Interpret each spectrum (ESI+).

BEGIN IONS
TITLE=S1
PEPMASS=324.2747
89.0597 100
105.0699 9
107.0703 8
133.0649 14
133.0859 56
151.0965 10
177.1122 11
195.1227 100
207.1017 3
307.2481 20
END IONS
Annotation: Mass differences fit NH3 to 307.2481. Fragments with one fitting formula: 151.0965 C6H15O4+, 107.0703 C4H11O3+, 105.0699 C8H9+, 89.0597 C4H9O2+. Possible markers: 89.0597 (polyethylene glycol unit). No confident formula. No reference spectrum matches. Elutes at 9.6 min.

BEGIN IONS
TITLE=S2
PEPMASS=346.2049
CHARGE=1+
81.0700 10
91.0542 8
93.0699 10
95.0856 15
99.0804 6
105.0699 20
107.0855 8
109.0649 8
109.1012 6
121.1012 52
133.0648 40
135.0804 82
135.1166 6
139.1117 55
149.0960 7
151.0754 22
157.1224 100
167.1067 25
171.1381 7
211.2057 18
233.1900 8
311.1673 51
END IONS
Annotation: Best ion formula, uncertain: C17H32NO4S+. Elutes at 9.6 min.
Annotated peaks: 81.0700 = C6H9+; 91.0542 = C7H7+; 93.0699 = C7H9+; 95.0856 = C7H11+; 99.0804 = C6H11O+; 105.0699 = C8H9+; 107.0855 = C8H11+; 109.0649 = C7H9O+; 109.1012 = C8H13+; 133.0648 = C9H9O+; 135.0804 = C9H11O+; 135.1166 = C10H15+; 139.1117 = C9H15O+; 149.0960 = C10H13O+; 151.0754 = C9H11O2+; 157.1224 = C9H17O2+; 167.1067 = C10H15O2+; 171.1381 = C10H19O2+; 211.2057 = C14H27O+; 233.1900 = C16H25O+; 311.1673 = C17H27O3S+

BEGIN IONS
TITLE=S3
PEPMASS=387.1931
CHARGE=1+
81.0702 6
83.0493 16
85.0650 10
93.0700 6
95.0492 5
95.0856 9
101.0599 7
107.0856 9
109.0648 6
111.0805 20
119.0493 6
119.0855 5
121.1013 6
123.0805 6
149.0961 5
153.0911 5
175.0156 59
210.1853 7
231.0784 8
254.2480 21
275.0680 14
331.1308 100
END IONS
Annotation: Best ion formula, uncertain: C21H27N2O5+. Elutes at 9.7 min.

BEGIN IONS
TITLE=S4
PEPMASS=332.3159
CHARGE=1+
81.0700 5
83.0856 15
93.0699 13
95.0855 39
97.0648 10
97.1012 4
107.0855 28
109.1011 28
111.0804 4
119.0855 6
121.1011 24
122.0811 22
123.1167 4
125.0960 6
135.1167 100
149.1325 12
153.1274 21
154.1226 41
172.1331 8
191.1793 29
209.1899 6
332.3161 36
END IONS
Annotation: Best ion formula, uncertain: C19H42NO3+. A better scan would help confirm this. Elutes at 9.7 min.
Annotated peaks: 81.0700 = C6H9+; 83.0856 = C6H11+; 93.0699 = C7H9+; 95.0855 = C7H11+; 97.0648 = C6H9O+; 107.0855 = C8H11+; 109.1011 = C8H13+; 119.0855 = C9H11+; 122.0811 = C4H12NO3+; 125.0960 = C8H13O+; 135.1167 = C10H15+; 149.1325 = C11H17+; 153.1274 = C10H17O+; 154.1226 = C9H16NO+; 172.1331 = C9H18NO2+; 332.3161 = C19H42NO3+ precursor

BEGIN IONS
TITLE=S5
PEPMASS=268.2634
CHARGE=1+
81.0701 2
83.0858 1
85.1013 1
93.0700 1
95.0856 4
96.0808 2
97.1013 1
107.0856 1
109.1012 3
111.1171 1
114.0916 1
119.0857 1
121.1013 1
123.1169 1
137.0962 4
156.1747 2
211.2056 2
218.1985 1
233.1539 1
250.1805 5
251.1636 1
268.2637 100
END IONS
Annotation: Composition C17H34NO+; not identified further. A better scan would help confirm this. Elutes at 9.6 min.
Annotated peaks: 81.0701 = C6H9+; 83.0858 = C6H11+; 85.1013 = C6H13+; 93.0700 = C7H9+; 95.0856 = C7H11+; 96.0808 = C6H10N+; 97.1013 = C7H13+; 107.0856 = C8H11+; 109.1012 = C8H13+; 111.1171 = C8H15+; 114.0916 = C6H12NO+; 119.0857 = C9H11+; 123.1169 = C9H15+; 137.0962 = C9H13O+; 156.1747 = C10H22N+; 211.2056 = C14H27O+; 268.2637 = C17H34NO+ precursor

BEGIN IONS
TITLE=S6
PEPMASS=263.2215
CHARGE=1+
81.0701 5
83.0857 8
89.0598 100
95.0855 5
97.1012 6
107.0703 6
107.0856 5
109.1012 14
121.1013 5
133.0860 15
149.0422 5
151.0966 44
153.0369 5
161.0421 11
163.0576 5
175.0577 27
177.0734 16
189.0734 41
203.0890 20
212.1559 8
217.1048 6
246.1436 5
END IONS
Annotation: [M+H]+ of C14H30O4; a weak lead is 2-[2-(2-octoxyethoxy)ethoxy]ethanol, CCCCCCCCOCCOCCOCCO or something close to it. Elutes at 9.6 min.
Chance of each structure for C14H30O4 [M+H]+: 2-[2-(2-octoxyethoxy)ethoxy]ethanol, CCCCCCCCOCCOCCOCCO (14%); other (86%)
Annotated peaks: 81.0701 = C6H9+; 83.0857 = C6H11+; 95.0855 = C7H11+; 97.1012 = C7H13+; 107.0703 = C4H11O3+; 107.0856 = C8H11+; 109.1012 = C8H13+; 151.0966 = C6H15O4+

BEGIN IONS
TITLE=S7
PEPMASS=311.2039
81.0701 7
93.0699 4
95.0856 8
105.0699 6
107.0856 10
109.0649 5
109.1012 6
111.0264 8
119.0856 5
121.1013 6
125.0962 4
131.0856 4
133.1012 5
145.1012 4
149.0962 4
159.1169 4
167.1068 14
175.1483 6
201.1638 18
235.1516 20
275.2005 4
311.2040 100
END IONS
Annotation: Fragments with one fitting formula: 167.1068 C10H15O2+, 149.0962 C10H13O+, 125.0962 C8H13O+, 119.0856 C9H11+, 109.1012 C8H13+, 109.0649 C7H9O+, 107.0856 C8H11+, 105.0699 C8H9+, 95.0856 C7H11+, 93.0699 C7H9+, 81.0701 C6H9+. No confident formula. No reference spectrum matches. Elutes at 9.6 min.

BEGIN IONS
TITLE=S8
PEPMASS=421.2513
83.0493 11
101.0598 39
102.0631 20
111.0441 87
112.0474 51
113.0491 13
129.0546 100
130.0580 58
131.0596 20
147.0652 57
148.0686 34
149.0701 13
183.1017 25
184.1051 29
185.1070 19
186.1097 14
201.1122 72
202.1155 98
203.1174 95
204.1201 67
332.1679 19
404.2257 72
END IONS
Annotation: Reads as magnesium adduct ion (MgC18H39NO8+). Elutes at 9.6 min.

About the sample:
Source given for the study: environmental samples
MS platform: Q Exactive
Study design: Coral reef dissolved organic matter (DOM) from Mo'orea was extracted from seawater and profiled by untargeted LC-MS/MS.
Setting: coral reef, Mo'orea
Material: seawater DOM (PPL extract)
Method: Q Exactive LC-MS/MS, PPL extract
Data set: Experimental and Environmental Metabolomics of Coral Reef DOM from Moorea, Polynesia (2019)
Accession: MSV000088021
